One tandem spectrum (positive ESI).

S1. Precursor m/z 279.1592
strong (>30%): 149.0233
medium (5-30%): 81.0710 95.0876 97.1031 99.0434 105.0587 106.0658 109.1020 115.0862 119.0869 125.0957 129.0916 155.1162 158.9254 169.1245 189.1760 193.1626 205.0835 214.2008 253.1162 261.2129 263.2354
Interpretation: Peaks explained: 149.0233 C8H5O3+, 81.0710 C6H9+. Tentatively Dibutyl phthalate, CCCCOC(=O)c1ccccc1C(=O)OCCCC or a related isomer (C16H22O4, [M+H]+). Class: Benzene and substituted derivatives. It comes off at 0.8 min.
Possible structures for C16H22O4 [M+H]+ (probability): Dibutyl phthalate, CCCCOC(=O)c1ccccc1C(=O)OCCCC: 9%; 2-O-butan-2-yl 1-O-butyl benzene-1,2-dicarboxylate, CCCCOC(=O)c1ccccc1C(=O)OC(C)CC: 5%; something else: 86%

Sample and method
Instrument: maXis
Run type: blank
Method: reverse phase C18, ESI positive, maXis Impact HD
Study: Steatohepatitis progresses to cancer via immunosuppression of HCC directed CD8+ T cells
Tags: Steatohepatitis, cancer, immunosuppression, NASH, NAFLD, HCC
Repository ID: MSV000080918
